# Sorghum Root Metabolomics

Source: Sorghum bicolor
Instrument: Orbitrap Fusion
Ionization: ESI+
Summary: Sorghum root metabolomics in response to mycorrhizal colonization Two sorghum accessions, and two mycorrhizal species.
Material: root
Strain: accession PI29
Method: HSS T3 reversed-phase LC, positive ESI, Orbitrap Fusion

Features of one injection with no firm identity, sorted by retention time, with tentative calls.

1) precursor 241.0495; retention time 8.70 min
{187.0387  100 <C11H7O3+ (loss of C3H2O)>, 241.0493  69 <precursor>, 213.0544  56 <C13H9O3+ (loss of CO)>, 173.5085  5}
Annotation?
C14H9O4+; most likely C14H8O4 as [M+H]+. No structure assigned.
Chance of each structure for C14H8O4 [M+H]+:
5,9-dihydroxyanthracene-1,4-dione, O=C1C=CC(=O)c2c1cc1c(O)cccc1c2O (16%)
9-hydroxy-1-oxobenzo[f]chromene-2-carbaldehyde, O=Cc1coc2ccc3ccc(O)cc3c2c1=O (7%)
6,7-dihydroxyanthracene-1,4-dione, O=C1C=CC(=O)c2cc3cc(O)c(O)cc3cc21 (4%)
not listed (73%)

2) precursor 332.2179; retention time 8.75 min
{173.1284  100 <C8H17N2O2+>, 86.0960  58 <C5H12N+>, 87.0549  10 <C3H7N2O+>, 128.1067  9 <C7H14NO+>}
Which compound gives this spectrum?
[M+H]+ of C15H29N3O5; a weak lead is Ser-Ile-Leu, CCC(C)C(NC(=O)C(N)CO)C(=O)NC(CC(C)C)C(=O)O or something close to it.
Chance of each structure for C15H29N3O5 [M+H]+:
Ser-Ile-Ile, CCC(C)C(NC(=O)C(NC(=O)C(N)CO)C(C)CC)C(=O)O (16%)
Ser-Ile-Leu, CCC(C)C(NC(=O)C(N)CO)C(=O)NC(CC(C)C)C(=O)O (10%)
Ser-Leu-Leu, CC(C)CC(NC(=O)C(CC(C)C)NC(=O)C(N)CO)C(=O)O (4%)
Ser-Leu-Ile, CCC(C)C(NC(=O)C(CC(C)C)NC(=O)C(N)CO)C(=O)O (4%)
not listed (66%)

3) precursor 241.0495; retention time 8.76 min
{187.0386  100 <C11H7O3+ (loss of C3H2O)>, 241.0494  66 <precursor>, 213.0544  46 <C13H9O3+ (loss of CO)>, 114.0906  14, 233.1181  5, 139.1322  5, 206.1548  5, 140.9778  4}
What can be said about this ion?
C14H9O4+; most likely C14H8O4 as [M+H]+. No structure assigned.

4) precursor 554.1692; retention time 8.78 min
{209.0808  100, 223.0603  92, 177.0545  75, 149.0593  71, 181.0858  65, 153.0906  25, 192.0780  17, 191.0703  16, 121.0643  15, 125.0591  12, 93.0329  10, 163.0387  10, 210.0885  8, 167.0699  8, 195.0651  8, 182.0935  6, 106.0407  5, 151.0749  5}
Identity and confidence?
Small ions: 167.0699 C9H11O3+, 153.0906 C9H13O2+, 125.0591 C7H9O2+, 121.0643 C8H9O+, 93.0329 C6H5O+. Candidate ion formulas, none certain: C19H33NNaO16+ (score 0.16, explains 98%). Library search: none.

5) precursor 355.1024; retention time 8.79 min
{105.0330  100 <C7H5O+>, 201.0541  25 <C12H9O3+>, 179.0700  16 <C10H11O3+>, 137.0593  12 <C8H9O2+>, 290.0559  9, 123.0432  7 <C7H7O2+>, 305.0811  7, 85.0280  7 <C4H5O2+>, 277.0859  7, 141.0182  7 <C6H5O4+>, 175.0756  7 <C11H11O2+>, 193.0481  7 <C10H9O4+>, 149.0596  6 <C9H9O2+>, 234.0723  6, 95.0489  6 <C6H7O+>, 166.1917  5}
What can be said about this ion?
Likely O=C(OCC(O)COC1OC(C(=O)O)C(O)C(O)C1O)c1ccccc1 or a close isomer (C16H20O10, [M+H-H2O]+).
Chance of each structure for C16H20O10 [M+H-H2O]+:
O=C(OCC(O)COC1OC(C(=O)O)C(O)C(O)C1O)c1ccccc1 (30%)
O=C(OCC(CO)OC1OC(C(=O)O)C(O)C(O)C1O)c1ccccc1 (in silico) (4%)
not listed (66%)

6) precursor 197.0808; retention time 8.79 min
{105.0330  100 <C7H5O+ (loss of C3H8O3)>, 95.0486  27 <C6H7O+>, 180.0282  7, 111.0954  6, 182.0843  5}
Identity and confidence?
C10H13O4+; most likely C10H12O4 as [M+H]+. No structure assigned.
Chance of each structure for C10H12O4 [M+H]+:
2,3-dihydroxypropyl benzoate, O=C(OCC(O)CO)c1ccccc1 (13%)
CCOC(=O)CC1(O)C=CC(=O)C=C1 (5%)
not listed (82%)

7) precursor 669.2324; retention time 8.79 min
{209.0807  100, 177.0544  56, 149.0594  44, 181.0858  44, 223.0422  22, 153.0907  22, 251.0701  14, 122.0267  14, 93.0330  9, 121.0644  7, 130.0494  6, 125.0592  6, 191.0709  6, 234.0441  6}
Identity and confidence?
Small ions: 153.0907 C9H13O2+, 130.0494 C5H8NO3+, 125.0592 C7H9O2+, 121.0644 C8H9O+, 93.0330 C6H5O+. Formula: undetermined. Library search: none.

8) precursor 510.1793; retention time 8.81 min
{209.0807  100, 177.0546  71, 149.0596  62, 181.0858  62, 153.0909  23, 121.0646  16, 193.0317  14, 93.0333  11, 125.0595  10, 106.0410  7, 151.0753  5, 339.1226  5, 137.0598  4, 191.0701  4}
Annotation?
Small ions: 153.0909 C9H13O2+, 151.0753 C9H11O2+, 125.0595 C7H9O2+, 121.0646 C8H9O+, 93.0333 C6H5O+. Candidate ion formulas, none certain: C18H33NNaO14+ (score 0.39, explains 90%); C27H29ClN3O5+ (score 0.17, explains 93%). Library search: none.

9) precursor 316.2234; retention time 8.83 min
{86.0959  100 <C5H12N+>, 157.1330  37 <C8H17N2O+>}
Best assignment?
C15H30N3O4+; most likely C15H29N3O4 as [M+H]+. No structure assigned.
Chance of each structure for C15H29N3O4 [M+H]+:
Leu-Ala-Leu, CC(C)CC(N)C(=O)NC(C)C(=O)NC(CC(C)C)C(=O)O (30%)
Ile-Ala-Ile, CCC(C)C(N)C(=O)NC(C)C(=O)NC(C(=O)O)C(C)CC (5%)
Ala-Leu-Leu, CC(C)CC(NC(=O)C(CC(C)C)NC(=O)C(C)N)C(=O)O (5%)
Ala-Ile-Ile, CCC(C)C(NC(=O)C(NC(=O)C(C)N)C(C)CC)C(=O)O (5%)
Ala-Leu-Ile, CCC(C)C(NC(=O)C(CC(C)C)NC(=O)C(C)N)C(=O)O (4%)
not listed (51%)

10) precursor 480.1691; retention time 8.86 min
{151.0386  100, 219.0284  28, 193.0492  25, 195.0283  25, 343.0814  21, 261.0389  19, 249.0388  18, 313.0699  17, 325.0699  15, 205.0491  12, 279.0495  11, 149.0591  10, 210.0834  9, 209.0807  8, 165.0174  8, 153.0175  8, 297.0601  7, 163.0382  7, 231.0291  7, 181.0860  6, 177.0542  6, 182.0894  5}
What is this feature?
Small ions: 165.0174 C8H5O4+, 153.0175 C7H5O4+. Formula: undetermined. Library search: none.

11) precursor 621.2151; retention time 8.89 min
{232.0707  100 <C11H13NaO4+•>, 621.2154  73 <precursor>, 233.0785  31 <C11H14NaO4+>, 185.0420  22 <C6H10NaO5+>, 407.1315  22 <C20H23O9+>, 411.1269  20 <C19H23O10+>, 395.1315  18 <C19H23O9+>, 201.0370  11 <C6H10NaO6+>, 381.1166  8 <C18H21O9+>, 203.0521  7 <C6H12NaO6+>, 113.0208  6 <C3H6NaO3+>, 219.0633  5, 231.0626  5 <C11H12NaO4+>, 459.1604  5 <C22H28NaO9+>}
Best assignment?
[M+Na]+ of C28H38O14; a weak lead is COc1cc(C(O)C(COC2OC(CO)C(O)C(O)C2O)Oc2c(OC)cc(C=CCO)cc2OC)cc(OC)c1O or something close to it. Class: Lignan glycosides.
Chance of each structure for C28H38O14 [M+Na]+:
COc1cc(C(O)C(COC2OC(CO)C(O)C(O)C2O)Oc2c(OC)cc(C=CCO)cc2OC)cc(OC)c1O (14%)
not listed (86%)

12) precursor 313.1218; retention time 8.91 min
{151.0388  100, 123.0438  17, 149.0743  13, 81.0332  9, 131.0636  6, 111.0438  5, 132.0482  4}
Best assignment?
Candidate ion formulas, none certain: C14H21N2O4S+ (score 0.84, explains 89%). If right, neutral C14H20N2O4S, [M+H]+. If C14H21N2O4S+: peaks explained: 151.0388 C8H7O3+, 149.0743 C5H13N2OS+, 132.0482 C5H10NOS+, 131.0636 C5H11N2S+, 123.0438 C7H7O2+, 111.0438 C6H7O2+, 81.0332 C5H5O+. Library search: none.

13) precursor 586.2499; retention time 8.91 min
{209.0806  100 <C11H13O4+>, 177.0543  65 <C10H9O3+>, 181.0856  62 <C10H13O3+>, 149.0593  54 <C9H9O2+>, 339.1228  19, 153.0905  18 <C9H13O2+>, 137.0592  18 <C8H9O2+>, 163.0749  16 <C10H11O2+>, 121.0642  15 <C8H9O+>, 125.0591  11 <C7H9O2+>, 256.0448  10 <C10H10NO7+>, 93.0329  9 <C6H5O+>, 131.0488  8 <C9H7O+>, 254.0473  6, 106.0408  6, 217.0849  5 <C13H13O3+>, 191.0701  5 <C11H11O3+>, 209.0576  5, 179.0690  4 <C10H11O3+>}
What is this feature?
[M+NH4]+ of C27H36O13; a weak lead is Citrusin B, COc1cc(C(O)C(CO)Oc2c(OC)cc(C=CCO)cc2OC)ccc1OC1OC(CO)C(O)C(O)C1O or something close to it.
Chance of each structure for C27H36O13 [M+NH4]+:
Citrusin B, COc1cc(C(O)C(CO)Oc2c(OC)cc(C=CCO)cc2OC)ccc1OC1OC(CO)C(O)C(O)C1O (30%)
Guaiacylglycerol beta-sinapyl ether 7-O-glucoside, COc1cc(C(OC2OC(CO)C(O)C(O)C2O)C(CO)Oc2c(OC)cc(C=CCO)cc2OC)ccc1O (11%)
COc1cc(C(O)C(CO)Oc2c(OC)cc(C=CCOC3OC(CO)C(O)C(O)C3O)cc2OC)ccc1O (3%)
not listed (56%)

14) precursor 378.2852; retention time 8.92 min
{306.2428  100, 324.2534  48, 98.0595  44 <C5H8NO+>, 288.2321  38 <C19H30NO+ (loss of H10O5)>, 86.0595  37 <C4H8NO+>, 278.2478  34 <C18H32NO+>, 342.2639  30, 296.2586  18, 100.0751  18 <C5H10NO+>, 109.1007  14 <C8H13+>, 222.2213  13, 95.0850  13 <C7H11+>, 240.2321  12 <C15H30NO+>, 121.1005  11 <C9H13+>, 360.2739  10 <C19H38NO5+ (loss of H2O)>, 135.1163  9 <C10H15+>, 81.0694  9 <C6H9+>, 260.2379  8, 140.0703  6 <C7H10NO2+>, 133.1005  6 <C10H13+>, 276.2322  6 <C18H30NO+>, 123.1165  5 <C9H15+>}
Best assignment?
C19H40NO6+; most likely C19H39NO6 as [M+H]+. No structure assigned.
Chance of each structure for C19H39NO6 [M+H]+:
OCCCCC(O)CCCCCCCCC(O)C1NC(CO)C(O)C1O (in silico) (6%)
OCCCC(O)CCCCCCCCCC(O)C1NC(CO)C(O)C1O (in silico) (4%)
not listed (90%)

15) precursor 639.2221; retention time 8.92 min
{209.0804  100 <C11H13O4+>, 177.0542  59 <C10H9O3+>, 181.0856  55 <C10H13O3+>, 149.0593  47 <C9H9O2+>, 251.0694  25, 345.0605  25, 122.0264  25 <C3H8NO2S+>, 193.0313  24 <C10H9O2S+>, 153.0909  20 <C9H13O2+>, 130.0493  12 <C5H8NO3+>, 234.0417  9, 121.0643  9 <C8H9O+>, 93.0329  8 <C6H5O+>, 299.0553  8, 125.0592  7 <C7H9O2+>, 188.0365  6 <C7H10NO3S+>, 249.0557  5 <C4H13N2O10+>, 137.0604  5, 233.0594  4 <C16H9O2+>, 149.0040  4}
Annotation?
Tentative composition C29H39N2O12S+.

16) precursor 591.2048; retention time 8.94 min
{232.0707  100 <C11H13NaO4+•>, 591.2050  79 <precursor>, 185.0420  28 <C6H10NaO5+>, 381.1176  19 <C18H21O9+>, 407.1315  18 <C20H23O9+>, 201.0367  17 <C6H10NaO6+>, 203.0524  17 <C6H12NaO6+>, 365.1209  16 <C18H21O8+>, 233.0786  10 <C11H14NaO4+>, 113.0207  6 <C3H6NaO3+>, 561.1972  4, 217.0475  4}
Which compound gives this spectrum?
C27H36NaO13+; most likely C27H36O13 as [M+Na]+. No structure assigned.
Chance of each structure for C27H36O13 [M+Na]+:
Guaiacylglycerol beta-sinapyl ether 7-O-glucoside, COc1cc(C(OC2OC(CO)C(O)C(O)C2O)C(CO)Oc2c(OC)cc(C=CCO)cc2OC)ccc1O (11%)
COc1cc(C(O)C(COC2OC(CO)C(O)C(O)C2O)Oc2c(OC)cc(C=CCO)cc2OC)ccc1O (7%)
Citrusin B, COc1cc(C(O)C(CO)Oc2c(OC)cc(C=CCO)cc2OC)ccc1OC1OC(CO)C(O)C(O)C1O (6%)
not listed (76%)

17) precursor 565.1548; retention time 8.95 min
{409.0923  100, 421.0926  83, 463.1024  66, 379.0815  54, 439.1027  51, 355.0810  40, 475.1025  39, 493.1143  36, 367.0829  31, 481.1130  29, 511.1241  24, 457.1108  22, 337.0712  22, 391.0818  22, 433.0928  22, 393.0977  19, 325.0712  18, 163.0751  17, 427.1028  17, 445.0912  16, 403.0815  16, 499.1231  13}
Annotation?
The ion is C26H29O14+.

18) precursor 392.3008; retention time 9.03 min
{88.0752  100 <C4H10NO+>, 374.2902  15, 356.2789  12 <C20H38NO4+ (loss of 2 H2O)>, 364.0881  7, 213.1124  6 <C11H17O4+>, 113.0590  6 <C6H9O2+>, 369.3299  6, 86.0597  6 <C4H8NO+>, 362.1955  5, 344.9579  5}
What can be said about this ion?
C20H42NO6+; most likely C20H41NO6 as [M+H]+. No structure assigned.

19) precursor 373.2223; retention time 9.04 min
{135.1163  100 <C10H15+>, 109.1006  69 <C8H13+>, 175.1476  60 <C13H19+>, 193.1582  51 <C13H21O+>, 119.0849  24 <C9H11+>, 133.1006  21 <C10H13+>, 137.0955  17 <C9H13O+>, 151.1476  17 <C11H19+>, 95.0850  17 <C7H11+>, 151.1110  12 <C10H15O+>, 121.1006  11 <C9H13+>, 123.0799  11 <C8H11O+>, 107.0850  10 <C8H11+>, 149.1320  9 <C11H17+>, 201.0541  8 <C12H9O3+>, 123.1162  6 <C9H15+>, 211.1691  6 <C13H23O2+>, 165.1633  6 <C12H21+>, 153.1270  5 <C10H17O+>, 109.0642  5 <C7H9O+>, 83.0485  5 <C5H7O+>, 81.0693  4 <C6H9+>}
Annotation?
C19H33O7+; most likely C19H32O7 as [M+H]+. No structure assigned.
Chance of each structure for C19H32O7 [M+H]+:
CC1=CC(=O)CC(C)(C)C1CCC(C)OC1OC(CO)C(O)C(O)C1O (12%)
not listed (88%)

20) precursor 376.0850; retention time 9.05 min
{376.0849  100 <precursor>, 332.0587  59, 234.0218  43 <C11H8NO3S+>, 300.0325  39 <C15H10NO4S+ (loss of C3H8O2)>, 206.0268  28 <C10H8NO2S+>, 278.0117  17 <C12H8NO5S+ (loss of C6H10O)>, 314.0480  16 <C16H12NO4S+ (loss of C2H6O2)>, 260.0011  9, 210.0215  9 <C9H8NO3S+>, 165.0544  8 <C9H9O3+>, 137.0593  6 <C8H9O2+>, 288.0701  4}
Best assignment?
Tentative composition C18H18NO6S+.

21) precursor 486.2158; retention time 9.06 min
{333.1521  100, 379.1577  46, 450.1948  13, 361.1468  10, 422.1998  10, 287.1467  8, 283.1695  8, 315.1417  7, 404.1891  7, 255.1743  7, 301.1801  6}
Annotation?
Tentative composition C23H36NO8S+.

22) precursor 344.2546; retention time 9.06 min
{86.0960  100 <C5H12N+>, 185.1646  49 <C10H21N2O+>, 173.5105  42, 277.5871  5, 150.5379  5}
Annotation?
C17H34N3O4+; most likely C17H33N3O4 as [M+H]+. No structure assigned. A better scan would help confirm this.
Chance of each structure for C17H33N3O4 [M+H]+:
Leu-Val-Leu, CC(C)CC(N)C(=O)NC(C(=O)NC(CC(C)C)C(=O)O)C(C)C (8%)
Ile-Val-Ile, CCC(C)C(N)C(=O)NC(C(=O)NC(C(=O)O)C(C)CC)C(C)C (5%)
Leu-Val-Ile, CCC(C)C(NC(=O)C(NC(=O)C(N)CC(C)C)C(C)C)C(=O)O (5%)
not listed (82%)
